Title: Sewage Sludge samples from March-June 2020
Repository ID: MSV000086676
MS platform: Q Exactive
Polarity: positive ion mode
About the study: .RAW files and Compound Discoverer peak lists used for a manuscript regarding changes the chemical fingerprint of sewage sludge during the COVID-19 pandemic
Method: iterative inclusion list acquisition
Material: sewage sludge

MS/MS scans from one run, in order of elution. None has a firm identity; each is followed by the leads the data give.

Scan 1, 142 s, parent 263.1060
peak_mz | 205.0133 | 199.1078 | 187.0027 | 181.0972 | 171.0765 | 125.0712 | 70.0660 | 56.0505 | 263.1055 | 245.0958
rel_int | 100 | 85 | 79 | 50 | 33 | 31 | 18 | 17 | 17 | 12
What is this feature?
Likely formula C10H18N2O4S ([M+H]+, ion C10H19N2O4S+).
Fragment ions: m/z 263.1055 C10H19N2O4S+ precursor | m/z 245.0958 C10H17N2O3S+ (H2O lost) | m/z 199.1078 C9H15N2O3+ (CH4OS lost) | m/z 181.0972 C9H13N2O2+ (CH6O2S lost) | m/z 171.0765 C7H11N2O3+ (C3H8OS lost) | m/z 125.0712 C6H9N2O+ | m/z 70.0660 C4H8N+ | m/z 56.0505 C3H6N+
Ranked candidates for C10H18N2O4S [M+H]+: CS(=O)CCC(N)C(=O)N1CCCC1C(=O)O (in silico), p=0.17 | other, p=0.83

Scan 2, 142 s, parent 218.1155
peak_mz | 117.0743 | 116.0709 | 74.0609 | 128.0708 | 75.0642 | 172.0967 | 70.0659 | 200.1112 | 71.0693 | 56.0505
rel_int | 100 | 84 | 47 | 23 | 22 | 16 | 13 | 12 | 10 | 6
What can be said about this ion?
Fragments with one fitting formula: 128.0708 C6H10NO2+, 116.0709 C5H10NO2+, 74.0609 C3H8NO+, 70.0659 C4H8N+.

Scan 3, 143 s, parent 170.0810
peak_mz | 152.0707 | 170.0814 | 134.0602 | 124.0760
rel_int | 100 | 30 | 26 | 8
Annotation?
Likely pyridoxine, Cc1ncc(CO)c(CO)c1O or a close isomer (C8H11NO3, [M+H]+). Likely class: Pyridines and derivatives.
Fragment ions: m/z 170.0814 C8H12NO3+ precursor | m/z 152.0707 C8H10NO2+ (H2O lost) | m/z 134.0602 C8H8NO+ (2 H2O lost) | m/z 124.0760 C7H10NO+ (CH2O2 lost)
Ranked candidates for C8H11NO3 [M+H]+: pyridoxine, Cc1ncc(CO)c(CO)c1O, p=0.45 | other, p=0.55

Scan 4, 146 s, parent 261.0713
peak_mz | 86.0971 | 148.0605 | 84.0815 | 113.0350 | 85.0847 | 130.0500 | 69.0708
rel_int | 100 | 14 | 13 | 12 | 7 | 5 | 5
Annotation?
Candidate ion formulas, none certain: C9H13N2O7+ (score 0.82, explains 65%). Top candidate: [M+H]+ of C9H12N2O7. Under C9H13N2O7+: assigned ions: 148.0605 C5H10NO4+, 130.0500 C5H8NO3+, 113.0350 C4H5N2O2+, 84.0815 C5H10N+, 69.0708 C5H9+.

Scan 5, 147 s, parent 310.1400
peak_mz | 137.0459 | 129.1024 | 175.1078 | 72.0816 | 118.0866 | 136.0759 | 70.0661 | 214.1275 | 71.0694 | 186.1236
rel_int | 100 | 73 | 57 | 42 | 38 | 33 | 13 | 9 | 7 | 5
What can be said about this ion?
Ion formula probably C14H20N3O5+. Another ion of the same compound would help confirm this.
Fragment ions: m/z 186.1236 C8H16N3O2+ | m/z 175.1078 C7H15N2O3+ | m/z 137.0459 C4H9O5+ | m/z 136.0759 C8H10NO+ | m/z 129.1024 C6H13N2O+ | m/z 118.0866 C5H12NO2+ | m/z 72.0816 C4H10N+ | m/z 70.0661 C4H8N+

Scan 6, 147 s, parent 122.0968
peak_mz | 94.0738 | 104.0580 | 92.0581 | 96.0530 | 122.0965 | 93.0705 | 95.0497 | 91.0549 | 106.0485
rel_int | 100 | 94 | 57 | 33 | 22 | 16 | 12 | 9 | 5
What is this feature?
Ion formula probably C8H12N+.

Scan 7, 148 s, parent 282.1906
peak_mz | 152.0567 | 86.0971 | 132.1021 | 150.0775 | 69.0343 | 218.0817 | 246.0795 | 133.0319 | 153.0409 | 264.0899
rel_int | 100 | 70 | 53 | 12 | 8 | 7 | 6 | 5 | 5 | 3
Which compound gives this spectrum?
Fragments with one fitting formula: 132.1021 C6H14NO2+, 86.0971 C5H12N+, 69.0343 C4H5O+.

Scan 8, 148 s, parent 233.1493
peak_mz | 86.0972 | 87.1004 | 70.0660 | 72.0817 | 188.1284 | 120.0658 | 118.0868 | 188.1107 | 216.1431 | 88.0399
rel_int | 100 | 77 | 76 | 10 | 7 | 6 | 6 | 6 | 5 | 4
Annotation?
Likely formula C10H20N2O4 ([M+H]+, ion C10H21N2O4+).
Fragment ions: m/z 188.1284 C9H18NO3+ (CH3NO lost) | m/z 120.0658 C4H10NO3+ | m/z 118.0868 C5H12NO2+ | m/z 88.0399 C3H6NO2+ | m/z 86.0972 C5H12N+ | m/z 72.0817 C4H10N+ | m/z 70.0660 C4H8N+

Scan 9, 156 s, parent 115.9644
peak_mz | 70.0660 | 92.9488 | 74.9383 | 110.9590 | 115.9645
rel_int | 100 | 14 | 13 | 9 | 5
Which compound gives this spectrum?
Reads as inorganic or metal-containing ion. A better scan would help confirm this.

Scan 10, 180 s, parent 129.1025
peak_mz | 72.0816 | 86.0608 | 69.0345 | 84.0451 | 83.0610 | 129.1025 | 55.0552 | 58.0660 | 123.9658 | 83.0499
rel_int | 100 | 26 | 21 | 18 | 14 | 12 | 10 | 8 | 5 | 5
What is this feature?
Likely formula C6H12N2O ([M+H]+, ion C6H13N2O+). Likely class: Carboxylic acids and derivatives.
Fragment ions: m/z 129.1025 C6H13N2O+ precursor | m/z 86.0608 C4H8NO+ (C2H5N lost) | m/z 84.0451 C4H6NO+ (C2H7N lost) | m/z 83.0610 C4H7N2+ (C2H6O lost) | m/z 83.0499 C5H7O+ (CH6N2 lost) | m/z 72.0816 C4H10N+ (C2H3NO lost) | m/z 69.0345 C4H5O+ (C2H8N2 lost) | m/z 58.0660 C3H8N+ (C3H5NO lost) | m/z 55.0552 C4H7+ (C2H6N2O lost)

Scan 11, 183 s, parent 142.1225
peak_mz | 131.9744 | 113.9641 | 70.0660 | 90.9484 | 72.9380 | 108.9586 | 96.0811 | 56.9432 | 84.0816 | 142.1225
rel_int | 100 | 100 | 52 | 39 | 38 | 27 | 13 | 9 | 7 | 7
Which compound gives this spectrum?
Composition C8H16NO+; not identified further. Much of the strong signal is not assigned to this ion.

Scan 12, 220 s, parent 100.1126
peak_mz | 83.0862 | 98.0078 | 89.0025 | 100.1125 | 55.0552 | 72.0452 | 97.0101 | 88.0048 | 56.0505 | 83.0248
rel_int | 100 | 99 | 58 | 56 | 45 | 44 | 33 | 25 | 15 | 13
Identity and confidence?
Precursor loses NH3 to 83.0862, C2H7N to 55.0552. Fragments with one fitting formula: 83.0862 C6H11+.

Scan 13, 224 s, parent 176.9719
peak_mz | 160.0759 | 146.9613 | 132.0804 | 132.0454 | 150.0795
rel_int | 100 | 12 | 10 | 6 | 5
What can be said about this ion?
Precursor loses CH2O to 146.9613.

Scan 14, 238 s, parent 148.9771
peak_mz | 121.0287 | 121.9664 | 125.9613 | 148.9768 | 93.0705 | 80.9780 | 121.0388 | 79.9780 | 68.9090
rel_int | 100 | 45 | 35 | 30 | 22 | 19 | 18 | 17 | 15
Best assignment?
Reads as inorganic or metal-containing ion. A better scan would help confirm this.

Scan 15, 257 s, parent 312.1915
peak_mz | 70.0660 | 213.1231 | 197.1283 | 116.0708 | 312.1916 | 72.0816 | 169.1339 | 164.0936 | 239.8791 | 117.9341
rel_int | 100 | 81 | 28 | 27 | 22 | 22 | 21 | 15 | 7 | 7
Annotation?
[M+H]+ of C15H25N3O4; a weak lead is Val-pro-pro, CC(C)C(N)C(=O)N1CCCC1C(=O)N1CCCC1C(=O)O or something close to it. The call may need more than this one scan.
Fragment ions: m/z 312.1916 C15H26N3O4+ precursor | m/z 169.1339 C9H17N2O+ | m/z 116.0708 C5H10NO2+ | m/z 72.0816 C4H10N+ | m/z 70.0660 C4H8N+
Ranked candidates for C15H25N3O4 [M+H]+: Val-pro-pro, CC(C)C(N)C(=O)N1CCCC1C(=O)N1CCCC1C(=O)O, p=0.50 | other, p=0.50

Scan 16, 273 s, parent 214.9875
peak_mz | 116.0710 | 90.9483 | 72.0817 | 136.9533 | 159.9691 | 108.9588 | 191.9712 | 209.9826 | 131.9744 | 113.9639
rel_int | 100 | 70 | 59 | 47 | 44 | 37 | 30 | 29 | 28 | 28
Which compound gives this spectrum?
Reads as inorganic or metal-containing ion.

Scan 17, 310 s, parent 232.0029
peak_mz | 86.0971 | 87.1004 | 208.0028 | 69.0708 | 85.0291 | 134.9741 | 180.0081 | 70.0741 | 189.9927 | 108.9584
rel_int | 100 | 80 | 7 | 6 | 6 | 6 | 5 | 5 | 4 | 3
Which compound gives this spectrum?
Fragments with one fitting formula: 85.0291 C4H5O2+.

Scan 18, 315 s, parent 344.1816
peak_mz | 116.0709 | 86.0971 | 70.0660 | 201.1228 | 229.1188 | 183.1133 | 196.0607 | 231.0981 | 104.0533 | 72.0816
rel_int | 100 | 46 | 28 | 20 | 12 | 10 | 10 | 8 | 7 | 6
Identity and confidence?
[M+H]+ of C15H25N3O6; a weak lead is Leu-Asp-Pro, CC(C)CC(N)C(=O)NC(CC(=O)O)C(=O)N1CCCC1C(=O)O or something close to it. Likely class: Polypeptides.
Fragment ions: m/z 231.0981 C9H15N2O5+ | m/z 229.1188 C10H17N2O4+ | m/z 196.0607 C9H10NO4+ | m/z 183.1133 C9H15N2O2+ | m/z 116.0709 C5H10NO2+ | m/z 86.0971 C5H12N+ | m/z 72.0816 C4H10N+ | m/z 70.0660 C4H8N+
Ranked candidates for C15H25N3O6 [M+H]+: Ile-Asp-Pro, CCC(C)C(N)C(=O)NC(CC(=O)O)C(=O)N1CCCC1C(=O)O, p=0.18 | Leu-Asp-Pro, CC(C)CC(N)C(=O)NC(CC(=O)O)C(=O)N1CCCC1C(=O)O, p=0.17 | other, p=0.65

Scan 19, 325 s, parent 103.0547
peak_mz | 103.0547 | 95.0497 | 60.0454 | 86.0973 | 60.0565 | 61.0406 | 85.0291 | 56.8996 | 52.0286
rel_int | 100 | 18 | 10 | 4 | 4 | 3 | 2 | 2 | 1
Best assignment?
No confident match or formula.

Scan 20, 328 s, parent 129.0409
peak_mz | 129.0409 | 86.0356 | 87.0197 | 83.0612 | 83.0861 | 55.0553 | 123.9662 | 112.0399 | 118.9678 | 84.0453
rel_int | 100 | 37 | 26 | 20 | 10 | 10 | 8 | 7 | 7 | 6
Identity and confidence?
[M+H]+ of C3H4N4O2; a weak lead is Terbuthylazine-TP MT24 (LM1), Nc1nc(O)nc(O)n1 or something close to it.

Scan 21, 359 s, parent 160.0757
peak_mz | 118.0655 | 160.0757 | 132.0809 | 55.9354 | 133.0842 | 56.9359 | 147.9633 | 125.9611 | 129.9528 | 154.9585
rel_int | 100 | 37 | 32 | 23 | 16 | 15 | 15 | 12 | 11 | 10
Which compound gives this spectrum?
Ion formula probably C10H10NO+. The call may need more than this one scan.
Fragment ions: m/z 160.0757 C10H10NO+ precursor | m/z 132.0809 C9H10N+ (CO lost) | m/z 118.0655 C8H8N+ (C2H2O lost)
Ranked candidates for C10H9NO [M+H]+: Indole-3-acetaldehyde, O=CCc1c[nH]c2ccccc12, p=0.21 | other, p=0.79

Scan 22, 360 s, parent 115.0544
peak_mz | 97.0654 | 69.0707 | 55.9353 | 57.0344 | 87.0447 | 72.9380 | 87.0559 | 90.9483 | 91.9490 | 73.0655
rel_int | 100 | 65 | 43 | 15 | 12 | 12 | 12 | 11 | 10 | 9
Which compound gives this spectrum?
Not annotated.

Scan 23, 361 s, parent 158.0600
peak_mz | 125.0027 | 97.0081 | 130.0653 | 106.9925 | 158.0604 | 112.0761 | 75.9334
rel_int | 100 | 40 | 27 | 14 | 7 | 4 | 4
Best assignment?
Composition C10H8NO+; not identified further. Much of the strong signal is not assigned to this ion.

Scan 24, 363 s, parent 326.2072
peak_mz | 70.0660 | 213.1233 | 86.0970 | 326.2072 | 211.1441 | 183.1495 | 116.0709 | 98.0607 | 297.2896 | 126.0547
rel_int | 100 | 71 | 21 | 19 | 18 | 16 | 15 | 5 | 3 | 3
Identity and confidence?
[M+H]+ of C16H27N3O4; a weak lead is Ile-Pro-Pro, CCC(C)C(N)C(=O)N1CCCC1C(=O)N1CCCC1C(=O)O or something close to it.
Fragment ions: m/z 326.2072 C16H28N3O4+ precursor | m/z 213.1233 C10H17N2O3+ | m/z 211.1441 C11H19N2O2+ | m/z 183.1495 C10H19N2O+ | m/z 116.0709 C5H10NO2+ | m/z 98.0607 C5H8NO+ | m/z 86.0970 C5H12N+ | m/z 70.0660 C4H8N+
Ranked candidates for C16H27N3O4 [M+H]+: Ile-Pro-Pro, CCC(C)C(N)C(=O)N1CCCC1C(=O)N1CCCC1C(=O)O, p=0.57 | Leu-Pro-Pro, CC(C)CC(N)C(=O)N1CCCC1C(=O)N1CCCC1C(=O)O, p=0.13 | other, p=0.30

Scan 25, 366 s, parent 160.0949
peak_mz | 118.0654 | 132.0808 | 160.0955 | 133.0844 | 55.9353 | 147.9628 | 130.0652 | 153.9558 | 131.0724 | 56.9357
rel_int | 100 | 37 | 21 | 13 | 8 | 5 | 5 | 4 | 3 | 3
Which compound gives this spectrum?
Unknown.

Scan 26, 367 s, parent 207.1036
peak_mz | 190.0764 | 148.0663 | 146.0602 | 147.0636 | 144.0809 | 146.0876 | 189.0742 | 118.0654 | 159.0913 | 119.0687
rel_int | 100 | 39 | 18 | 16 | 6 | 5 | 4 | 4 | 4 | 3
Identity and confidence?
Ion formula probably C11H13N2O2+. The selected precursor is its M+2 isotope peak.

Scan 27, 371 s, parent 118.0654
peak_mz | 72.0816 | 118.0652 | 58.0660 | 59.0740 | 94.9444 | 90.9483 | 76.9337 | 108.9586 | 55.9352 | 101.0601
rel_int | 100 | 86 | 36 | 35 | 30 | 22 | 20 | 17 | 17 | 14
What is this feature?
Composition C8H8N+; not identified further. A better scan would help confirm this.

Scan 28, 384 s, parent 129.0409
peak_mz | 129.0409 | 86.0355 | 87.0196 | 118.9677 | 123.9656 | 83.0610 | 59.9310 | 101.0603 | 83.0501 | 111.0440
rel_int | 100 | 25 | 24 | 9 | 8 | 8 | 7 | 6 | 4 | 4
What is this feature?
[M+H]+ of C3H4N4O2; a weak lead is Terbuthylazine-TP MT24 (LM1), Nc1nc(O)nc(O)n1 or something close to it.

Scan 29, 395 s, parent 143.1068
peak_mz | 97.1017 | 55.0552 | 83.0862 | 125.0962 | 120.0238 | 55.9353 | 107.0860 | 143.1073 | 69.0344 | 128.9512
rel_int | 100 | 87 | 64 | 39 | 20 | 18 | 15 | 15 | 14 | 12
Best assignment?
[M+H]+ of C8H14O2; best candidate, uncertain: gamma-Octanolactone, CCCCC1CCC(=O)O1.
Fragment ions: m/z 143.1073 C8H15O2+ precursor | m/z 125.0962 C8H13O+ (H2O lost) | m/z 107.0860 C8H11+ (2 H2O lost) | m/z 97.1017 C7H13+ (CH2O2 lost) | m/z 83.0862 C6H11+ (C2H4O2 lost) | m/z 69.0344 C4H5O+ (C4H10O lost) | m/z 55.0552 C4H7+ (C4H8O2 lost)
Ranked candidates for C8H14O2 [M+H]+: gamma-Octanolactone, CCCCC1CCC(=O)O1, p=0.50 | CCCC1CCCC(=O)O1, p=0.17 | other, p=0.33

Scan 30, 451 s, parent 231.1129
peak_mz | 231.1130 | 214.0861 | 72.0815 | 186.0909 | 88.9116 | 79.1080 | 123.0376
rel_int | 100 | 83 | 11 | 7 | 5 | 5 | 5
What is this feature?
Composition C13H15N2O2+; not identified further.
